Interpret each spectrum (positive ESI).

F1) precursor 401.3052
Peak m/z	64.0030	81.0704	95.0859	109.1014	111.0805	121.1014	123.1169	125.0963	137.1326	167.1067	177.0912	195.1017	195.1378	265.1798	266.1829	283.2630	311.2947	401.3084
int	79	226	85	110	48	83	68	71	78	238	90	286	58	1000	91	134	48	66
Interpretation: Low-mass fragments fit 137.1326 C10H17+, 125.0963 C8H13O+, 109.1014 C8H13+, 95.0859 C7H11+, 81.0704 C6H9+. RT 8.3 min.

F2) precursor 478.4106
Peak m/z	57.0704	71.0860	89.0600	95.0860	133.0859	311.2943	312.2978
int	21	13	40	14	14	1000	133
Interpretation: Not annotated. RT 8.3 min.

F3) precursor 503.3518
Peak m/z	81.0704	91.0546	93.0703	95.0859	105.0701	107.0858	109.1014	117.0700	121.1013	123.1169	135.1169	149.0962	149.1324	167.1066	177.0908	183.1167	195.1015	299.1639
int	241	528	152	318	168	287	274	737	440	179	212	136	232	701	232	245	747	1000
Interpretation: Low-mass fragments fit 149.0962 C10H13O+, 117.0700 C9H9+, 109.1014 C8H13+, 107.0858 C8H11+, 105.0701 C8H9+, 95.0859 C7H11+, 93.0703 C7H9+, 91.0546 C7H7+, 81.0704 C6H9+. RT 8.4 min.

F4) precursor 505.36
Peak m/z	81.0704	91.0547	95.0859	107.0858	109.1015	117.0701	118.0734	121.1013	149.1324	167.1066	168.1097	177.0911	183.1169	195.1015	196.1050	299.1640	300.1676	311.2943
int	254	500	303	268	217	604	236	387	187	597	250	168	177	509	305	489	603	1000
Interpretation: Low-mass fragments fit 117.0701 C9H9+, 109.1015 C8H13+, 107.0858 C8H11+, 95.0859 C7H11+, 91.0547 C7H7+, 81.0704 C6H9+. RT 8.4 min.

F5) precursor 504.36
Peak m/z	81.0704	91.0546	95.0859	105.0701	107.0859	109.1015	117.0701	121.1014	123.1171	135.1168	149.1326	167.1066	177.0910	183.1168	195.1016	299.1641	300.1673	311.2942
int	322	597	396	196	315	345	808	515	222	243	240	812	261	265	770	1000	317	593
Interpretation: Low-mass fragments fit 117.0701 C9H9+, 109.1015 C8H13+, 107.0859 C8H11+, 105.0701 C8H9+, 95.0859 C7H11+, 91.0546 C7H7+, 81.0704 C6H9+. RT 8.4 min.

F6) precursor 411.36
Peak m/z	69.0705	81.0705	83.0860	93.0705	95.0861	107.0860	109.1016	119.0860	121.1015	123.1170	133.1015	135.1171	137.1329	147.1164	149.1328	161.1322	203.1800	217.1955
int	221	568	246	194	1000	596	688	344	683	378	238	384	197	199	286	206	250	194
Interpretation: Low-mass fragments fit 137.1329 C10H17+, 119.0860 C9H11+, 109.1016 C8H13+, 107.0860 C8H11+, 95.0861 C7H11+, 93.0705 C7H9+, 83.0860 C6H11+, 81.0705 C6H9+, 69.0705 C5H9+. RT 8.5 min.

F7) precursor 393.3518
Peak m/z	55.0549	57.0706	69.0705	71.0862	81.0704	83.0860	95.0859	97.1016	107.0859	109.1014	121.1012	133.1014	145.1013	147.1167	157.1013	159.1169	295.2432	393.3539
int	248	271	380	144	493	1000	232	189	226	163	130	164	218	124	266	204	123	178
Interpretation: Low-mass fragments fit 157.1013 C12H13+, 109.1014 C8H13+, 107.0859 C8H11+, 97.1016 C7H13+, 95.0859 C7H11+, 83.0860 C6H11+, 81.0704 C6H9+, 71.0862 C5H11+, 69.0705 C5H9+, 57.0706 C4H9+, 55.0549 C4H7+. RT 8.5 min.

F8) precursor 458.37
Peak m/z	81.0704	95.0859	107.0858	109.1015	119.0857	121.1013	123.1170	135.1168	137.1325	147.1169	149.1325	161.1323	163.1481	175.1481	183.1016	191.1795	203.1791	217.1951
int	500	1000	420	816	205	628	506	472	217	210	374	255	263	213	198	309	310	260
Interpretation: Ion formula C30H49O3+; adduct and structure open. The selected precursor is its M+1 isotope peak. RT 8.5 min.

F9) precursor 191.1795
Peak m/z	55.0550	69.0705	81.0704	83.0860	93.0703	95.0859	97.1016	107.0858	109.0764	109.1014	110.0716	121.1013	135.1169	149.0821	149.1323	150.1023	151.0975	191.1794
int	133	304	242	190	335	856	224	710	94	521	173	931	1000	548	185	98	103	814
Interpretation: Low-mass fragments fit 109.1014 C8H13+, 107.0858 C8H11+, 97.1016 C7H13+, 95.0859 C7H11+, 93.0703 C7H9+, 83.0860 C6H11+, 81.0704 C6H9+, 69.0705 C5H9+. RT 8.5 min.

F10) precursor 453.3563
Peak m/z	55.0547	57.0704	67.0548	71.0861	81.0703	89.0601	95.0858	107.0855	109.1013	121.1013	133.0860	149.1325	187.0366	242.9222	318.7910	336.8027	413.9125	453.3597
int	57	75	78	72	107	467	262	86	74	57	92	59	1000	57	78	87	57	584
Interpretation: Low-mass fragments fit 109.1013 C8H13+, 107.0855 C8H11+, 95.0858 C7H11+, 89.0601 C4H9O2+, 81.0703 C6H9+, 71.0861 C5H11+, 67.0548 C5H7+, 57.0704 C4H9+, 55.0547 C4H7+. RT 8.5 min.

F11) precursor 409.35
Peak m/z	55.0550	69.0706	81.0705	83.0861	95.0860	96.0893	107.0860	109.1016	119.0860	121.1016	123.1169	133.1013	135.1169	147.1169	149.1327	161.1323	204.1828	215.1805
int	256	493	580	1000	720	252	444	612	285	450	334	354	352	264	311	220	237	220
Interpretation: Low-mass fragments fit 119.0860 C9H11+, 109.1016 C8H13+, 107.0860 C8H11+, 95.0860 C7H11+, 83.0861 C6H11+, 81.0705 C6H9+, 69.0706 C5H9+. RT 8.5 min.

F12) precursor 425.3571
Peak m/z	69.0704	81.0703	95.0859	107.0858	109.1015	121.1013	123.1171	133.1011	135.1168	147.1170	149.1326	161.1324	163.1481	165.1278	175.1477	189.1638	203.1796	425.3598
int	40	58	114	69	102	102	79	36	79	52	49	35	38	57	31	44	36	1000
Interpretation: Low-mass fragments fit 165.1278 C11H17O+, 163.1481 C12H19+, 109.1015 C8H13+, 107.0858 C8H11+, 95.0859 C7H11+, 81.0703 C6H9+, 69.0704 C5H9+. RT 8.7 min.

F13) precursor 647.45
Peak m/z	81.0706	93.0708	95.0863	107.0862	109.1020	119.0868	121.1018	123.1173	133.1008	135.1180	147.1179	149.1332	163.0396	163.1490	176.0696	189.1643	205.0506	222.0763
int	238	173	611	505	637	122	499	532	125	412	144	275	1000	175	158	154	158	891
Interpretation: Low-mass fragments fit 107.0862 C8H11+, 95.0863 C7H11+, 81.0706 C6H9+. RT 8.7 min.

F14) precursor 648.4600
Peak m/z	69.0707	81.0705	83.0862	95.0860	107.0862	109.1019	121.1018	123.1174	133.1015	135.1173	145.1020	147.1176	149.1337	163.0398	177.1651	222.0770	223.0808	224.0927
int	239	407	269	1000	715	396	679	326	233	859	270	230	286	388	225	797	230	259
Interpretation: Low-mass fragments fit 109.1019 C8H13+, 107.0862 C8H11+, 95.0860 C7H11+, 83.0862 C6H11+, 81.0705 C6H9+. RT 8.7 min.

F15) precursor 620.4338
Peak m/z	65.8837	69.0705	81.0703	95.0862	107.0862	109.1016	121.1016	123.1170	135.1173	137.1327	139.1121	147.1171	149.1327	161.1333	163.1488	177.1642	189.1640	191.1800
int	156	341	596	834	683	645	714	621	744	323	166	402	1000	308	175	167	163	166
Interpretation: Low-mass fragments fit 163.1488 C12H19+, 139.1121 C9H15O+, 137.1327 C10H17+, 109.1016 C8H13+, 107.0862 C8H11+, 95.0862 C7H11+, 81.0703 C6H9+, 69.0705 C5H9+. RT 8.7 min.

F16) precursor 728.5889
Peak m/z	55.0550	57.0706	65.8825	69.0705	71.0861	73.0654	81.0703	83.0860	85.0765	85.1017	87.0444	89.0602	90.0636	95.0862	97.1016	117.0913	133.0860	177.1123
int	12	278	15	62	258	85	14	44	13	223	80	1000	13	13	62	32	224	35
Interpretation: Low-mass fragments fit 97.1016 C7H13+, 89.0602 C4H9O2+, 87.0444 C4H7O2+, 85.1017 C6H13+, 73.0654 C4H9O+, 71.0861 C5H11+, 69.0705 C5H9+. RT 8.8 min.

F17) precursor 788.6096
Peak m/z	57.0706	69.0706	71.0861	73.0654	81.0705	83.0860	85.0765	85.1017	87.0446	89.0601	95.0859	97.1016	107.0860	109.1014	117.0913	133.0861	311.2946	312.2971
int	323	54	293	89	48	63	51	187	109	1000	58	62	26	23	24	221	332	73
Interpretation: Low-mass fragments fit 97.1016 C7H13+, 95.0859 C7H11+, 89.0601 C4H9O2+, 87.0446 C4H7O2+, 85.1017 C6H13+, 85.0765 C4H9N2+, 83.0860 C6H11+, 73.0654 C4H9O+, 71.0861 C5H11+, 69.0706 C5H9+. RT 8.9 min.

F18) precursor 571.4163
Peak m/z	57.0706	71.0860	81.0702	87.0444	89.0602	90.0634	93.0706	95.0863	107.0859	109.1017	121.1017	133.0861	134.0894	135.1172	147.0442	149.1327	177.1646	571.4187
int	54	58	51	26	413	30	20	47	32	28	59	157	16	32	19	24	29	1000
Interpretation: Low-mass fragments fit 109.1017 C8H13+, 107.0859 C8H11+, 95.0863 C7H11+, 89.0602 C4H9O2+, 87.0444 C4H7O2+, 81.0702 C6H9+, 71.0860 C5H11+. RT 9.0 min.

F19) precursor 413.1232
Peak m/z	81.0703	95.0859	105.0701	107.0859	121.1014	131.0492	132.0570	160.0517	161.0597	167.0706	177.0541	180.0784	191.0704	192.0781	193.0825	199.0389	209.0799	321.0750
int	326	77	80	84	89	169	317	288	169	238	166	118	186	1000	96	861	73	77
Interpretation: Low-mass fragments fit 107.0859 C8H11+, 105.0701 C8H9+, 95.0859 C7H11+, 81.0703 C6H9+. RT 9.1 min.

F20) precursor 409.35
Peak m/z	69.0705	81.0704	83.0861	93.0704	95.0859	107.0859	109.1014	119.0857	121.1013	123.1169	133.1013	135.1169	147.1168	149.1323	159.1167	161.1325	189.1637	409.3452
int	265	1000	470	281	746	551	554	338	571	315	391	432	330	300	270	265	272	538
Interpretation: Low-mass fragments fit 119.0857 C9H11+, 109.1014 C8H13+, 107.0859 C8H11+, 95.0859 C7H11+, 93.0704 C7H9+, 83.0861 C6H11+, 81.0704 C6H9+, 69.0705 C5H9+. RT 9.1 min.

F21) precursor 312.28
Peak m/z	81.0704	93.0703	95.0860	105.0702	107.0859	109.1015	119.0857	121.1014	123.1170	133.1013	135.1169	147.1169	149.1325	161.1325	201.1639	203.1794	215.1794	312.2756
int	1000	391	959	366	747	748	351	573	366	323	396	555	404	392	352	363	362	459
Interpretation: Low-mass fragments fit 109.1015 C8H13+, 107.0859 C8H11+, 105.0702 C8H9+, 95.0860 C7H11+, 93.0703 C7H9+, 81.0704 C6H9+. RT 9.2 min.

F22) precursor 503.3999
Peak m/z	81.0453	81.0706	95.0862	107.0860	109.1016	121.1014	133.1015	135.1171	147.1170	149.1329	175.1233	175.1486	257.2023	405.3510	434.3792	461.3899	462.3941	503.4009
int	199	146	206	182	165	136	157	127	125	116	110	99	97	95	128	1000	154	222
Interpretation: Low-mass fragments fit 109.1016 C8H13+, 107.0860 C8H11+, 95.0862 C7H11+, 81.0706 C6H9+, 81.0453 C4H5N2+. RT 9.2 min.

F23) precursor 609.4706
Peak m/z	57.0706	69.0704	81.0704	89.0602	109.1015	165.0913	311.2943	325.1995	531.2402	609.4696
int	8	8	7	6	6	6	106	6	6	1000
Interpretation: Low-mass fragments fit 109.1015 C8H13+, 89.0602 C4H9O2+, 81.0704 C6H9+, 69.0704 C5H9+, 57.0706 C4H9+. RT 9.5 min.

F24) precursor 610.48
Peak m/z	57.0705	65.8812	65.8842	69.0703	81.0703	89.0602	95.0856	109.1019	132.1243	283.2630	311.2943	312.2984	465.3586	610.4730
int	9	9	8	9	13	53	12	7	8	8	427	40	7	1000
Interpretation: Low-mass fragments fit 89.0602 C4H9O2+. RT 9.6 min.

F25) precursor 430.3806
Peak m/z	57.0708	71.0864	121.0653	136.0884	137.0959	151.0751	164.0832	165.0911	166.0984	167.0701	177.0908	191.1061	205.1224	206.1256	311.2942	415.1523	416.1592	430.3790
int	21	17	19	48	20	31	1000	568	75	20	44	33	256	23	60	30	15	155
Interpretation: Not annotated. RT 10.4 min.

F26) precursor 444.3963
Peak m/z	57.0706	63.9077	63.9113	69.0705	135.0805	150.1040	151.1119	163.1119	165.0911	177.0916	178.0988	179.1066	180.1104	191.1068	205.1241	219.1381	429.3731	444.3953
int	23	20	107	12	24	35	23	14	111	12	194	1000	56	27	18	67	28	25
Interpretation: No confident match or formula. RT 10.8 min.

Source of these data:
Source: Euphorbiaceae
Mass spectrometer: Q-Exactive Plus
Preparation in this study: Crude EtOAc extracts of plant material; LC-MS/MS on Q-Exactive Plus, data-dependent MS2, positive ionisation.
Material: plant crude extract
Extract: ethyl acetate
Setting: New Caledonia
Method: Q-Exactive Plus, ddMS2, positive mode
Project: New Caledonian Euphorbiaceae part2
Repository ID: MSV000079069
